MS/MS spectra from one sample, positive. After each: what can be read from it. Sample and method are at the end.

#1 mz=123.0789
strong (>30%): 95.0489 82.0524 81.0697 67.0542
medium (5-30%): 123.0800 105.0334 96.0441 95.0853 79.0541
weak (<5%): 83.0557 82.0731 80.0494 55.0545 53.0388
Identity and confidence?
Composition C8H11O+; not identified further. Estimated probability 0.92. tR 0.1 min.

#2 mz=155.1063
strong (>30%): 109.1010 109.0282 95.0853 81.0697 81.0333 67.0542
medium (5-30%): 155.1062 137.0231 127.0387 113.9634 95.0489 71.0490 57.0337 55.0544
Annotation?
Precursor loses CH2O2 to 109.1010, C2H4O2 to 95.0853. Likely formula C9H14O2 ([M+H]+, ion C9H15O2+). Estimated probability 0.76. tR 0.1 min.

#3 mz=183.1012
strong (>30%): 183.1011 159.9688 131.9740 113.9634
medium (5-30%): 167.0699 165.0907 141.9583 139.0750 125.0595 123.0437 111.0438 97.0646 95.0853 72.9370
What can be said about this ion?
Precursor loses H2O to 165.0907. Likely formula C10H14O3 ([M+H]+, ion C10H15O3+). tR 0.1 min.

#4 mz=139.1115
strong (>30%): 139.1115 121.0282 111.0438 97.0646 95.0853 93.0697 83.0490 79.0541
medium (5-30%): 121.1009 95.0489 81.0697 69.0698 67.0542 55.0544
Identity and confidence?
Precursor loses H2O to 121.1009, C3H6 to 97.0646, C2H6O to 93.0697, C4H8 to 83.0490. Composition C9H15O+; not identified further. Estimated probability 1.00. tR 0.1 min.
Possible structures for C9H14O [M+H]+ (probability): 25% 2,4-Nonadienal, CCCCC=CC=CC=O; 75% something else

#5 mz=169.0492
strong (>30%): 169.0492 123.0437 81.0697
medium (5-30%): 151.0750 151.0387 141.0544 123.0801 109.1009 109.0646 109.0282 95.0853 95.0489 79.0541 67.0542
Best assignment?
Precursor loses H2O to 151.0387, CH2O2 to 123.0437, C2H4O2 to 109.0282, C2H2O3 to 95.0489. Likely formula C8H8O4 ([M+H]+, ion C8H9O4+). Estimated probability 0.79. tR 0.1 min.
Possible structures for C8H8O4 [M+H]+ (probability): 9% Norcantharidin, O=C1OC(=O)C2C3CCC(O3)C12; 4% 5,7,9-trioxatricyclo[6.3.0.02,6]undec-10-en-4-one, O=C1CC2C(O1)OC1OC=CC12; 87% something else

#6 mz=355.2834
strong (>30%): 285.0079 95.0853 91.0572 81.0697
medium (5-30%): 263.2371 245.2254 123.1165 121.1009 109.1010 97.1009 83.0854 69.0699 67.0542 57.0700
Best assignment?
Composition C21H39O4+; not identified further. Class: Glycerolipids. Estimated probability 1.00. tR 0.1 min.

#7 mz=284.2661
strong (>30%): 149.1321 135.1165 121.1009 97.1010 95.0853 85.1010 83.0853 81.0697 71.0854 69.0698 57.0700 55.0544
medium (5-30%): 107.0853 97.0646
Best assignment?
Fragments with one fitting formula: 71.0854 C5H11+, 69.0698 C5H9+, 57.0700 C4H9+. tR 0.1 min.

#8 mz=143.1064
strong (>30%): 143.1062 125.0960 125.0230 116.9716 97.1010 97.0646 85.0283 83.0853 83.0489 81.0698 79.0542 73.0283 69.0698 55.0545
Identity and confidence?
Precursor loses H2O to 125.0960, CH2O2 to 97.1010, C2H6O to 97.0646, C2H4O2 to 83.0853. Fragments with one fitting formula: 73.0283 C3H5O2+, 69.0698 C5H9+, 55.0545 C4H7+. tR 0.1 min.

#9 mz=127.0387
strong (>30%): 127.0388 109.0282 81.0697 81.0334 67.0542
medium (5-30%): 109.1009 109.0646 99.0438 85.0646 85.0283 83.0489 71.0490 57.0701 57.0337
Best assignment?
Precursor loses H2O to 109.0282, CO to 99.0438, CO2 to 83.0489, CH2O2 to 81.0334. Composition C6H7O3+; not identified further. Estimated probability 1.00. tR 0.1 min.

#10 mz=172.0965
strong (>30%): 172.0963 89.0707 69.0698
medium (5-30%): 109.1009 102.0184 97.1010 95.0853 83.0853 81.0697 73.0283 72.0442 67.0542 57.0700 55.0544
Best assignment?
Likely formula C8H13NO3 ([M+H]+, ion C8H14NO3+). Estimated probability 0.83. tR 0.1 min.

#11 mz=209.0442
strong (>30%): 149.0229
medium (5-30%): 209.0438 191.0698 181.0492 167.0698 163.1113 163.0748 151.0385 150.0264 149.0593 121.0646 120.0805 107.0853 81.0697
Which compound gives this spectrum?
Precursor loses C2H4O2 to 149.0229. Ion formula probably C10H9O5+. Estimated probability 0.59. tR 0.1 min.
Possible structures for C10H8O5 [M+H]+ (probability): 20% methyl 2-(1,3-benzodioxol-5-yl)-2-oxoacetate, COC(=O)C(=O)c1ccc2c(c1)OCO2; 80% something else

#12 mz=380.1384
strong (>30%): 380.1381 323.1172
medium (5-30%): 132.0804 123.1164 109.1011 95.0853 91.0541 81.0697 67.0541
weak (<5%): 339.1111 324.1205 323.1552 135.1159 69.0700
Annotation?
[M+H]+ of C24H17N3O2, probably Benzomalvin B, CN1C(=O)c2ccccc2-n2c(nc3ccccc3c2=O)C1=Cc1ccccc1. Class: Pyrimidodiazepines. Estimated probability 0.83. tR 0.2 min.
Possible structures for C24H17N3O2 [M+H]+ (probability): 83% Benzomalvin B, CN1C(=O)c2ccccc2-n2c(nc3ccccc3c2=O)C1=Cc1ccccc1; 17% something else

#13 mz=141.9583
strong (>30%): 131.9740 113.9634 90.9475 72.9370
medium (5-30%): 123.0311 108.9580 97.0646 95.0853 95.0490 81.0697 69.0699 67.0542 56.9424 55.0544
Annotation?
Reads as inorganic or metal-containing ion. Estimated probability 0.80. tR 0.2 min.

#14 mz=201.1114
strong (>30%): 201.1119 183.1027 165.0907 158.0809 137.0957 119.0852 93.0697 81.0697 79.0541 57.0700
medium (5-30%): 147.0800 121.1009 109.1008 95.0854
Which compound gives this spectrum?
Precursor loses 2 H2O to 165.0907, 3 H2O to 147.0800, CH2O2 + H2O to 137.0957. Likely formula C10H16O4 ([M+H]+, ion C10H17O4+). Estimated probability 0.86. tR 0.2 min.

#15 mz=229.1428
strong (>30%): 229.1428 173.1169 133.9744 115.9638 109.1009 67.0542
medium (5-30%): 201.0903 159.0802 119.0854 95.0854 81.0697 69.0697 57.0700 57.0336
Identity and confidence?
Likely formula C12H20O4 ([M+H]+, ion C12H21O4+). Estimated probability 0.80. tR 0.2 min.

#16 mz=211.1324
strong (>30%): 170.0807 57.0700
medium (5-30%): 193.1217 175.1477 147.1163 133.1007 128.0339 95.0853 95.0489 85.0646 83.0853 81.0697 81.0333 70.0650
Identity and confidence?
Precursor loses H2O to 193.1217, CH2O2 + H2O to 147.1163. Fragments with one fitting formula: 81.0697 C6H9+, 81.0333 C5H5O+, 57.0700 C4H9+. tR 0.2 min.

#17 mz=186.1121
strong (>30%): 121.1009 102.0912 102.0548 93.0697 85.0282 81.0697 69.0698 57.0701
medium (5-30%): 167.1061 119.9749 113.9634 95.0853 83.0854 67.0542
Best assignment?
Precursor loses C5H7NO3 to 57.0701. Ion formula probably C9H16NO3+. Estimated probability 0.59. tR 0.2 min.

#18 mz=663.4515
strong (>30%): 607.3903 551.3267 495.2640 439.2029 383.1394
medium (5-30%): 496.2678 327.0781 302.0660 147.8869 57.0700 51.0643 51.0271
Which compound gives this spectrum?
Precursor loses C4H8 to 607.3903. [M+H]+ of C42H63O4P; probably Tris(2,4-di-tert-butylphenyl)phosphate, CC(C)(C)c1ccc(OP(=O)(Oc2ccc(C(C)(C)C)cc2C(C)(C)C)Oc2ccc(C(C)(C)C)cc2C(C)(C)C)c(C(C)(C)C)c1 or a near isomer. Class: Organic phosphoric acids and derivatives. Estimated probability 0.73. tR 0.2 min.
Possible structures for C42H63O4P [M+H]+ (probability): 40% Tris(2,4-di-tert-butylphenyl)phosphate, CC(C)(C)c1ccc(OP(=O)(Oc2ccc(C(C)(C)C)cc2C(C)(C)C)Oc2ccc(C(C)(C)C)cc2C(C)(C)C)c(C(C)(C)C)c1; 60% something else

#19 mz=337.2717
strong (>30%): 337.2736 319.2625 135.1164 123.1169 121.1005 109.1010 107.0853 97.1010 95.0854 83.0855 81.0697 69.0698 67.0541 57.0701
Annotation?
A weak lead: MG 18:2, C21H38O4, [M+H-H2O]+. This scan alone may not settle the call. Estimated probability 0.57. tR 0.2 min.

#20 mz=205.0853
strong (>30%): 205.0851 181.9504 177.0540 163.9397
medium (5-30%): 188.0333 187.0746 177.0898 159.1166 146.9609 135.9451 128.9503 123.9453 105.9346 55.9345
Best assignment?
Precursor loses H2O to 187.0746, CO to 177.0898, C2H4 to 177.0540. Composition C12H13O3+; not identified further. This scan alone may not settle the call. tR 0.2 min.

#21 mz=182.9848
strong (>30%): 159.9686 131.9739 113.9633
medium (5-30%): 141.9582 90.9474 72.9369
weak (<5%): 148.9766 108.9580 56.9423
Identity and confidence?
Reads as inorganic or metal-containing ion. Estimated probability 0.80. tR 0.2 min.

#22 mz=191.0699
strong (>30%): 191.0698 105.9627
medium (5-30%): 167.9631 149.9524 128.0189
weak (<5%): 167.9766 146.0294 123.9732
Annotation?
Ion formula probably C11H11O3+. This scan alone may not settle the call. Some main peaks are unassigned, so the spectrum may be mixed. tR 0.2 min.

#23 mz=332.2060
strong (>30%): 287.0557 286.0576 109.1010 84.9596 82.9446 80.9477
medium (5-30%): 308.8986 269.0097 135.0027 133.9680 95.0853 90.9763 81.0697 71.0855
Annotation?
Ion formula probably C16H30NO6+. This scan alone may not settle the call. Some main peaks are unassigned, so the spectrum may be mixed. tR 0.3 min.

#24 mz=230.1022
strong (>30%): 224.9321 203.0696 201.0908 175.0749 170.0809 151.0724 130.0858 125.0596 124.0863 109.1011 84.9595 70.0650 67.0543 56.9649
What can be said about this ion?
Precursor loses C2H4O2 to 170.0809. Composition C10H16NO5+; not identified further. This scan alone may not settle the call. tR 0.3 min.

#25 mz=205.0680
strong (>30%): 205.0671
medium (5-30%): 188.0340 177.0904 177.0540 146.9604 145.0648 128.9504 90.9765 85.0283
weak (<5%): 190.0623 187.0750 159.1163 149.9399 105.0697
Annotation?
Ion formula probably C6H14NaO6+. This scan alone may not settle the call. tR 0.3 min.

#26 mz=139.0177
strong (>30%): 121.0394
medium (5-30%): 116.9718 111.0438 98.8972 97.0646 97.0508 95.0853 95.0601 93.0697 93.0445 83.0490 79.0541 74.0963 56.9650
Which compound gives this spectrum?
Fragments with one fitting formula: 93.0445 C5H5N2+. tR 0.3 min.

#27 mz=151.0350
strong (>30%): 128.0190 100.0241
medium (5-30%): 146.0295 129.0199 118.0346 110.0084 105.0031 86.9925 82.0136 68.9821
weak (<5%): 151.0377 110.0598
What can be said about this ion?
Reads as magnesium adduct ion (MgC5H7N2O2+). Estimated probability 0.79. tR 0.3 min.

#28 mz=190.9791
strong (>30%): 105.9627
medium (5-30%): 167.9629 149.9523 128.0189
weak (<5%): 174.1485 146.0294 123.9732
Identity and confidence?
Reads as inorganic or metal-containing ion. Estimated probability 0.80. tR 0.3 min.

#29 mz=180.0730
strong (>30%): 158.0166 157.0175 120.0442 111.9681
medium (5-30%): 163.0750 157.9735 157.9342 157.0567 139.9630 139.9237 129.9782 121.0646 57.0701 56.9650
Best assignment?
Ion formula probably C10H11O3+. The selected precursor is its M+1 isotope peak. tR 0.3 min.

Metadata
Instrument: Q Exactive
Sample metadata: method: C18 reverse phase, positive ESI, Q Exactive; run type: standard; extract: ethyl acetate; material: altertoxin II
Project: Chemical and Genetic Fungal Diversity
Tags: LCMS, ALTERNARIA
